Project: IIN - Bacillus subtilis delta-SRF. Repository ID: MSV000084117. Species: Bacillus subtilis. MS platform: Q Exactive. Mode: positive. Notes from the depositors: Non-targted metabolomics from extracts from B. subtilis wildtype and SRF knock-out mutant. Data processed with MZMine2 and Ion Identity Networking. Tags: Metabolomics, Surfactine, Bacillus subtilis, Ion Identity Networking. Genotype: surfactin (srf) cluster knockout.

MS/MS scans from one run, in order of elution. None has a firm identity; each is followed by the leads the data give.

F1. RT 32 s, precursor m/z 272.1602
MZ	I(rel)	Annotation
86.0966	15	C5H12N+
112.0873	5	C5H10N3+
116.0706	6	C5H10NO2+
127.0867	100	C6H11N2O+
155.0817	66	C7H11N2O2+
158.0930	4	C6H12N3O2+
175.1194	24
215.1394	31	C10H19N2O3+ loss of C2H3NO
255.1372	6
Annotation: [M+H]+ of C12H21N3O4; probably Gly-Pro-Val, CC(C)C(NC(=O)C1CCCN1C(=O)CN)C(=O)O or a near isomer. Likely class: Polypeptides. Confidence 0.72.
Possible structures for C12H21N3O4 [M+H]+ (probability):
- 72% Gly-Pro-Val, CC(C)C(NC(=O)C1CCCN1C(=O)CN)C(=O)O
- 28% not listed

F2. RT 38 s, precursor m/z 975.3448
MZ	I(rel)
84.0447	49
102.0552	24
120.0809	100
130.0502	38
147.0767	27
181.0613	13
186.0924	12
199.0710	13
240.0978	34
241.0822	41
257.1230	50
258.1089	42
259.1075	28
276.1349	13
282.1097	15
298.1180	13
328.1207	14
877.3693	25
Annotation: Losses from the precursor: H3PO4 to 877.3693. Fragments with one fitting formula: 130.0502 C5H8NO3+, 120.0809 C8H10N+, 102.0552 C4H8NO2+, 84.0447 C4H6NO+. No formula scored well. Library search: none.

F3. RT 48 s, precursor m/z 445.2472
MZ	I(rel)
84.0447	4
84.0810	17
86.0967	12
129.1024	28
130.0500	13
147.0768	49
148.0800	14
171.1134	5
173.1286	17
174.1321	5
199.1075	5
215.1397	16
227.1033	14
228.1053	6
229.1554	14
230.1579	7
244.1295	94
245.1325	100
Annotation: Tentative composition C19H34N5O7+. What was isolated is the M+1 isotope of that ion. Confidence 0.71.

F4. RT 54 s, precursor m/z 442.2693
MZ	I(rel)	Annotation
86.0966	15	C5H12N+
116.0710	10	C5H10NO2+
129.1021	9	C6H13N2O+
133.0610	10	C4H9N2O3+
169.1334	20	C9H17N2O+
170.1374	14
183.1499	6	C10H19N2O+
185.1650	7	C10H21N2O+
197.1280	13	C10H17N2O2+
198.1330	8
213.0874	14	C9H13N2O4+
215.1391	12	C10H19N2O3+
227.1033	11	C10H15N2O4+
228.1070	13
230.1140	100	C9H16N3O4+
326.1714	7	C15H24N3O5+
327.1747	14
329.1926	6
Annotation: Ion C20H36N5O6+, likely [M+H]+ of C20H35N5O6; structure open. Confidence 0.86.

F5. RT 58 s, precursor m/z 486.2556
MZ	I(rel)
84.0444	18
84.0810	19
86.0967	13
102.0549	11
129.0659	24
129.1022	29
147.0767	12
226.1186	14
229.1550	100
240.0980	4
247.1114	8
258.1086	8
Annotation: Fragments with one fitting formula: 102.0549 C4H8NO2+, 86.0967 C5H12N+, 84.0810 C5H10N+, 84.0444 C4H6NO+. No formula scored well. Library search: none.

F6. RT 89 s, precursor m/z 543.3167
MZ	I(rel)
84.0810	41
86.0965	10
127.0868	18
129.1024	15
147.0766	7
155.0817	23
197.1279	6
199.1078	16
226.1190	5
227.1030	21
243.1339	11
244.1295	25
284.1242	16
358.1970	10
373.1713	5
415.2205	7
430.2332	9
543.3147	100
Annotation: Fragments with one fitting formula: 86.0965 C5H12N+, 84.0810 C5H10N+. No formula scored well. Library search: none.

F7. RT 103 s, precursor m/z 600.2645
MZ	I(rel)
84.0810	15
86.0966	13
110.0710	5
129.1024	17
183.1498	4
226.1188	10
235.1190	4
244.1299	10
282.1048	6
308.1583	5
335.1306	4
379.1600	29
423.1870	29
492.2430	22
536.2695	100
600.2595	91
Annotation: Fragments with one fitting formula: 86.0966 C5H12N+, 84.0810 C5H10N+. No formula scored well. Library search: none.

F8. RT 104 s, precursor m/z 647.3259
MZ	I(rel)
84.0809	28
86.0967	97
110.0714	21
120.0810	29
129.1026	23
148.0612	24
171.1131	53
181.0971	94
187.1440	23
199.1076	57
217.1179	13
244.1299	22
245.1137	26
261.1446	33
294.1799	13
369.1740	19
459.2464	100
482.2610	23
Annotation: Fragments with one fitting formula: 120.0810 C8H10N+, 86.0967 C5H12N+, 84.0809 C5H10N+. No formula scored well. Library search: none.

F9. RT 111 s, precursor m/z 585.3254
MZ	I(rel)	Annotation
84.0446	30	C4H6NO+
86.0966	51	C5H12N+
101.0711	55	C4H9N2O+
115.0867	33	C5H11N2O+
148.0606	29
169.1337	33	C9H17N2O+
197.1286	39	C10H17N2O2+
198.1240	20	C9H16N3O2+
199.1079	37	C9H15N2O3+
226.1190	100	C10H16N3O3+
227.1029	51
229.1187	20
242.1499	22	C11H20N3O3+
325.1873	23
339.2033	27
344.1821	93	C15H26N3O6+
486.2563	40	C21H36N5O8+ loss of C5H9NO
585.3251	82	C26H45N6O9+ (precursor)
Annotation: Ion C26H45N6O9+, likely [M+H]+ of C26H44N6O9; structure open. Likely class: Carboxylic acids and derivatives. A better scan would help confirm this. Confidence 0.88.

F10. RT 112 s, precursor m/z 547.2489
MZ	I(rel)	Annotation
84.0445	3	C4H6NO+
84.0809	3	C5H10N+
86.0966	11	C5H12N+
104.0529	7
129.1022	5	C6H13N2O+
209.0536	3
217.1374	4
266.1104	4
276.1324	4
304.1275	5
322.1374	15
340.1326	4
341.1366	6
401.1800	5
419.1910	33
502.2279	25	C22H33N5NaO7+ loss of CH3NO
530.2228	12	C23H33N5NaO8+ loss of NH3
547.2491	100	C23H36N6NaO8+ (precursor)
Annotation: Ion C23H36N6NaO8+, likely [M+Na]+ of C23H36N6O8; structure open. Confidence 0.82.

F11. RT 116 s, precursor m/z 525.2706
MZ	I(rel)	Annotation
86.0966	13	C5H12N+
110.0714	25	C5H8N3+
130.0500	8	C5H8NO3+
147.0766	32	C5H11N2O3+
226.1190	4	C10H16N3O3+
227.1036	7
244.1294	100	C10H18N3O4+
Annotation: The ion is C23H37N6O8+. Likely class: Polypeptides. A better scan would help confirm this. Confidence 0.91.

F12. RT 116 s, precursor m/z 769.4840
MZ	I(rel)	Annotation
127.0867	6	C6H11N2O+
155.0818	9	C7H11N2O2+
169.1339	4	C9H17N2O+
215.1396	100	C10H19N2O3+
272.1606	14
385.2453	36
Annotation: Tentative composition C36H65N8O10+. Confidence 0.77.
Possible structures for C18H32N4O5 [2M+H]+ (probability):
- 15% CC(C)CC(N)C(=O)NCC(=O)N1CCCC1C(=O)NC(C(=O)O)C(C)C (in silico)
- 85% not listed

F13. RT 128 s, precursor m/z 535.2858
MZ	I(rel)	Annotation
84.0810	8	C5H10N+
86.0966	28	C5H12N+
110.0715	8	C5H8N3+
115.0864	3	C5H11N2O+
116.0706	6	C5H10NO2+
129.1024	18	C6H13N2O+
183.1498	7	C10H19N2O+
211.1443	8
212.1035	9
213.1234	18
214.1266	9
226.1192	9
279.1428	8
325.1506	12
405.1734	3	C17H26N4NaO6+
422.2007	43
518.2615	4	C23H37N5NaO7+ loss of NH3
535.2862	100	C23H40N6NaO7+ (precursor)
Annotation: Ion C23H40N6NaO7+, likely [M+Na]+ of C23H40N6O7; structure open. Confidence 0.81.

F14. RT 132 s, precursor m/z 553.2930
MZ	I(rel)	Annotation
86.0966	6	C5H12N+
130.0499	6	C5H8NO3+
133.0609	6	C4H9N2O3+
147.0766	31	C5H11N2O3+
169.1340	4	C9H17N2O+
183.1494	17	C10H19N2O+
197.1287	5
211.1445	19
213.0874	14
226.1194	5
227.1029	8
230.1139	94
244.1294	100
343.1979	5
Annotation: Tentative composition C23H42N6NaO8+. Another ion of the same compound would help confirm this. Confidence 0.59.

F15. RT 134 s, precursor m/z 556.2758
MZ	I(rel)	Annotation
84.0810	2	C5H10N+
86.0966	3	C5H12N+
129.1026	1	C6H13N2O+
138.0526	3
183.1494	1	C10H19N2O+
230.0907	2
231.0745	3
235.1058	3
245.1139	3
246.1167	2	C6H17N5NaO4+
249.0850	3
316.1639	5
344.1590	1
362.1697	12
459.2222	28
528.2834	1	C25H39N5NaO6+ loss of CO
556.2752	100	C26H39N5NaO7+ (precursor)
Annotation: Tentative composition C26H39N5NaO7+. Confidence 0.73.

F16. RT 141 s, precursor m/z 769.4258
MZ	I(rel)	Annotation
86.0966	74	C5H12N+
102.0552	11	C4H8NO2+
129.1024	18	C6H13N2O+
183.1496	86	C10H19N2O+
184.1084	20	C8H14N3O2+
195.0763	18	C9H11N2O3+
201.1238	30	C9H17N2O3+
211.1445	49	C11H19N2O2+
212.1033	100	C9H14N3O3+
215.1398	47	C10H19N2O3+
243.1347	29
245.1132	71
246.1164	26
266.1500	22	C13H20N3O3+
312.1557	37
330.2018	63
422.2375	20
541.2986	72
Annotation: Tentative composition C38H57N8O9+. Another ion of the same compound would help confirm this. Confidence 0.65.

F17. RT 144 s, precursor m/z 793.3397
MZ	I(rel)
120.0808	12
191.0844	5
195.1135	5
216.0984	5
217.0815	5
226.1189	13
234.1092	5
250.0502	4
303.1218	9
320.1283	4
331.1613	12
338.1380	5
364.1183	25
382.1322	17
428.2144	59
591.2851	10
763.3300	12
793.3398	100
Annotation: Losses from the precursor: CH2O to 763.3300. Fragments with one fitting formula: 120.0808 C8H10N+. No formula scored well. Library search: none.

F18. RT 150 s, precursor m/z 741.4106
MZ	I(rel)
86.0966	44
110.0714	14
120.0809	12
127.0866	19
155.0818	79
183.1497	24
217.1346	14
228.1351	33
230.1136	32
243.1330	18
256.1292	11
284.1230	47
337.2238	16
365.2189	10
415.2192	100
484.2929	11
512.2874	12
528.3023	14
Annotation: Fragments with one fitting formula: 120.0809 C8H10N+, 86.0966 C5H12N+. No formula scored well. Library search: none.

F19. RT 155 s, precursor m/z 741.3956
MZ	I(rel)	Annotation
86.0966	19	C5H12N+
120.0809	32	C8H10N+
127.0865	18	C6H11N2O+
155.0818	77	C7H11N2O2+
183.1493	70	C10H19N2O+
188.1438	16	C13H18N+
213.0879	17
217.1343	27	C13H17N2O+
229.1558	14	C11H21N2O3+
230.1142	96
240.1714	15	C12H22N3O2+
252.1340	24	C12H18N3O3+
285.1961	14	C18H25N2O+
337.2243	46
365.2200	25
484.2910	30
512.2885	36
741.3944	100	C36H53N8O9+ (precursor)
Annotation: Tentative composition C36H53N8O9+. Confidence 0.55.
Possible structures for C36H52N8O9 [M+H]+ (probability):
- 30% CCC(C)C(NC(=O)C1CCCN1C(=O)CNC(=O)C1CCCN1C(=O)C(N)Cc1ccccc1)C(=O)N1CCCC1C(=O)NC(CC(N)=O)C(=O)O
- 70% not listed

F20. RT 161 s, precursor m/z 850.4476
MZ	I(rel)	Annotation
84.0810	8	C5H10N+
86.0968	12	C5H12N+
116.0709	9	C5H10NO2+
132.0811	52	C9H10N+
167.0813	8	C8H11N2O2+
183.1498	8	C10H19N2O+
201.1389	100	C13H17N2+
229.1344	39	C14H17N2O+
230.1142	31
257.1291	59	C15H17N2O2+
335.0782	6
349.2232	10
377.1221	6
411.2036	28
593.3426	7
621.3422	20
761.0409	6
850.4454	21	C42H60N9O10+ (precursor)
Annotation: Tentative composition C42H60N9O10+. Confidence 0.59.

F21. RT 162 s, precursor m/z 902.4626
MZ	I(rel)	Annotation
86.0966	5	C5H12N+
120.0809	36	C8H10N+
167.0817	12	C8H11N2O2+
184.1083	11	C8H14N3O2+
195.0767	10	C9H11N2O3+
201.1228	5
212.1033	44	C9H14N3O3+
217.0980	6	C12H13N2O2+
229.1550	100	C11H21N2O3+
309.1439	6
332.1232	9
343.1971	4
350.1353	14
440.2511	33
Annotation: Tentative composition C42H64N9O13+. Confidence 0.83.

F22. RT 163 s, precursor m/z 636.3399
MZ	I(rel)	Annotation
86.0966	8	C5H12N+
116.0707	19	C5H10NO2+
120.0809	22	C8H10N+
136.0758	16	C8H10NO+
233.1288	100	C13H17N2O2+
233.1636	16
261.1235	73	C14H17N2O3+
261.1593	11	C15H21N2O2+
279.1340	9	C14H19N2O4+
358.2135	5	C20H28N3O3+
376.1873	29	C19H26N3O5+
Annotation: Ion C34H46N5O7+, likely [M+H]+ of C34H45N5O7; structure open. A better scan would help confirm this. Confidence 0.93.
Possible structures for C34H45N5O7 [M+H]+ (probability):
- 5% CC(C)CC(NC(=O)C(N)Cc1ccccc1)C(=O)N1CCCC1C(=O)NC(Cc1ccc(O)cc1)C(=O)N1CCCC1C(=O)O (in silico)
- 5% CCC(C)C(NC(=O)C(N)Cc1ccccc1)C(=O)N1CCCC1C(=O)NC(Cc1ccc(O)cc1)C(=O)N1CCCC1C(=O)O (in silico)
- 90% not listed

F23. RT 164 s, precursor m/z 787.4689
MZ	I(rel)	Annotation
75.0676	2
86.0965	4	C5H12N+
110.0717	4	C5H8N3+
138.0534	2
183.1488	4	C10H19N2O+
355.3817	2	C21H47N4+
356.6893	2
463.2885	3
516.3473	15
537.7740	2
594.5751	2
659.4135	15
667.7859	3
742.4442	13	C36H61N7NaO8+ loss of CH3NO
787.4711	100	C37H64N8NaO9+ (precursor)
Annotation: Tentative composition C37H64N8NaO9+. Confidence 0.51.

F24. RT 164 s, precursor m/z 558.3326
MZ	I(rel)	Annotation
86.0965	15	C5H12N+
120.0810	4	C8H10N+
126.0549	8	C6H8NO2+
129.1024	8	C6H13N2O+
183.1495	4	C10H19N2O+
215.1391	11	C10H19N2O3+
263.1391	69	C14H19N2O3+
360.1923	100	C19H26N3O4+
Annotation: [M+H]+ of C29H43N5O6; probably CC(C)C(N)C(=O)NC(C(=O)N1CCCC1C(=O)N1CCCC1C(=O)NC(Cc1ccccc1)C(=O)O)C(C)C or a near isomer. Another ion of the same compound would help confirm this. Confidence 0.71.

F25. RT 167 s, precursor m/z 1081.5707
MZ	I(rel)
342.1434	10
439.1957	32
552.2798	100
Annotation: Tentative composition C54H78N10NaO12+. Much of the strong signal is not assigned to this ion.
